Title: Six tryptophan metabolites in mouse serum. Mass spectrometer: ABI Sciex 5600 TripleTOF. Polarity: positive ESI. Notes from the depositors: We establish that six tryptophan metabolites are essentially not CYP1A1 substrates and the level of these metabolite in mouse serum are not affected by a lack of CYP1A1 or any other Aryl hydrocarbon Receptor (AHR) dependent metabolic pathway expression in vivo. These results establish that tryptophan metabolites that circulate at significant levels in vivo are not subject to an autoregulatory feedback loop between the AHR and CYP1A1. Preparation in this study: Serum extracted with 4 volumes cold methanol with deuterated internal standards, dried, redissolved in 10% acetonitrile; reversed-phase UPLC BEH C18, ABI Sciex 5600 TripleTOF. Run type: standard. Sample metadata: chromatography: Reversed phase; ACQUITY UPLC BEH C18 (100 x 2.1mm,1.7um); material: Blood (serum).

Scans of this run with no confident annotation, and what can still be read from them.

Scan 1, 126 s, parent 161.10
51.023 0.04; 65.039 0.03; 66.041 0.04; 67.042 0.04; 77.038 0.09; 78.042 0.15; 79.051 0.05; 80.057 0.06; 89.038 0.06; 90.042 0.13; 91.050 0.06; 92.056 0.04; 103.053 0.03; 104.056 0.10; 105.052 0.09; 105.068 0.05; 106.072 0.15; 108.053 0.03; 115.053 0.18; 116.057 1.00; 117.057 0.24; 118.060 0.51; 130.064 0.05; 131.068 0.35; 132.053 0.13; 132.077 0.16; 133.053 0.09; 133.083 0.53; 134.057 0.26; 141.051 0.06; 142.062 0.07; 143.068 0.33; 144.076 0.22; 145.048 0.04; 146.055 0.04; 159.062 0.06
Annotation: Likely inorganic or metal-containing ion. This scan alone may not settle the call.

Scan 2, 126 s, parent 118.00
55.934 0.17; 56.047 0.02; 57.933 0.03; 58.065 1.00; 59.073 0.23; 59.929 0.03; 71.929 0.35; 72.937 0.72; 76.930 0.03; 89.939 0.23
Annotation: Likely inorganic or metal-containing ion.

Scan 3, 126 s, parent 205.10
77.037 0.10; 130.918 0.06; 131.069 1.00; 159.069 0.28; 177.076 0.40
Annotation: Likely inorganic or metal-containing ion. This scan alone may not settle the call.

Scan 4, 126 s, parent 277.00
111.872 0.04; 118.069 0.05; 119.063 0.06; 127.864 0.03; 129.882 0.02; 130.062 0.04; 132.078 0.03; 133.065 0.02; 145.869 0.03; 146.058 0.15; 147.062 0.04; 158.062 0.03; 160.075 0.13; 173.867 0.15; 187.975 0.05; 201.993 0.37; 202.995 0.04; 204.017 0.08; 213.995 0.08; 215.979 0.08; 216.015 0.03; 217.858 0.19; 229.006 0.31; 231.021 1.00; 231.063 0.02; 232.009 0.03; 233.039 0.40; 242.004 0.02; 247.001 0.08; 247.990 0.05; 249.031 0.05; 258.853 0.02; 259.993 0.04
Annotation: Likely inorganic or metal-containing ion. This scan alone may not settle the call.

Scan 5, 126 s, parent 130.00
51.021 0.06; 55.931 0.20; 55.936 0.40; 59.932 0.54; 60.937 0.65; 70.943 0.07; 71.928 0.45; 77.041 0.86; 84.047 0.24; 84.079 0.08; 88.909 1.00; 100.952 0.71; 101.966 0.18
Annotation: Likely inorganic or metal-containing ion.

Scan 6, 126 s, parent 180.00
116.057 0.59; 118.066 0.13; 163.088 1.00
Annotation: Likely inorganic or metal-containing ion. This scan alone may not settle the call.

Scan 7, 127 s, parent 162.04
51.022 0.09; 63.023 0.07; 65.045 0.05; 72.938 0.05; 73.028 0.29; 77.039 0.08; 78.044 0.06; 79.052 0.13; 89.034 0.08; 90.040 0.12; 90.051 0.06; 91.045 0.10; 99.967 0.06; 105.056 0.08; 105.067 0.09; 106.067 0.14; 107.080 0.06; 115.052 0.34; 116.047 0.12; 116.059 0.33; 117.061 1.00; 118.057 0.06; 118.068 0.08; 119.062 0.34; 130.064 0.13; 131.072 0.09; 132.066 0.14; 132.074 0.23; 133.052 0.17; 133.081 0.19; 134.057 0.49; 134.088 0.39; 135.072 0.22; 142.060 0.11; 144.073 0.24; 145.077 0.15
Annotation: No annotation.

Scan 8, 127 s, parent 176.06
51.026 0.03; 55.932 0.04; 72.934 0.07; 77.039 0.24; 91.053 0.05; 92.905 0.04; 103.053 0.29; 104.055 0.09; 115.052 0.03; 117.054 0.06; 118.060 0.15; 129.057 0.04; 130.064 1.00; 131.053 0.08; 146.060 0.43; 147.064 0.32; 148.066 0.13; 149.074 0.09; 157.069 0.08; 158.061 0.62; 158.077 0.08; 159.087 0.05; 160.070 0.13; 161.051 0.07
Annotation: Likely inorganic or metal-containing ion. This scan alone may not settle the call.

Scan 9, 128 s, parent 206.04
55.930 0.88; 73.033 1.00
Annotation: Likely inorganic or metal-containing ion. This scan alone may not settle the call.

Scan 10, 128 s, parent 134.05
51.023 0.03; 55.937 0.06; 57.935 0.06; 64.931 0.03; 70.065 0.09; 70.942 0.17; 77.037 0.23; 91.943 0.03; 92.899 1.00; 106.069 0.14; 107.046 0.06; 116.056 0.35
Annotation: Likely inorganic or metal-containing ion.

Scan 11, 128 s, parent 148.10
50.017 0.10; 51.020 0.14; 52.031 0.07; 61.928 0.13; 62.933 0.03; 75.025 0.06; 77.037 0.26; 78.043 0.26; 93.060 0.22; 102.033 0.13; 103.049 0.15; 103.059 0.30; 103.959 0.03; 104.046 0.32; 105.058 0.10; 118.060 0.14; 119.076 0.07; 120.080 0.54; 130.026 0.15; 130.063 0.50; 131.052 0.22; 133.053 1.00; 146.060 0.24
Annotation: Likely inorganic or metal-containing ion. This scan alone may not settle the call.

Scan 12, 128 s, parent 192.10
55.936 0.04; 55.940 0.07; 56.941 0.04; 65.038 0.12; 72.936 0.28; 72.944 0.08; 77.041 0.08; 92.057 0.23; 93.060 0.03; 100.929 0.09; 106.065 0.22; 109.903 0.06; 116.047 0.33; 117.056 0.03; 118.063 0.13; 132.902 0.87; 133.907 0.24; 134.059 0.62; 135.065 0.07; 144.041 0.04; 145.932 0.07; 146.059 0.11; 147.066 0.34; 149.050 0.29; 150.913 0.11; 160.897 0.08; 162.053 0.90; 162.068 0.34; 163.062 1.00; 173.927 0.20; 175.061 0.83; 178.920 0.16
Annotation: Likely inorganic or metal-containing ion. This scan alone may not settle the call.

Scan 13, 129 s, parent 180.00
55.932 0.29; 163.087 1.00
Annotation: Likely inorganic or metal-containing ion. This scan alone may not settle the call.

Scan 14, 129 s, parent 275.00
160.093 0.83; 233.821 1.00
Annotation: Likely inorganic or metal-containing ion. This scan alone may not settle the call.

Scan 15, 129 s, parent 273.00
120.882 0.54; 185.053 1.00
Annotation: Likely inorganic or metal-containing ion. This scan alone may not settle the call.
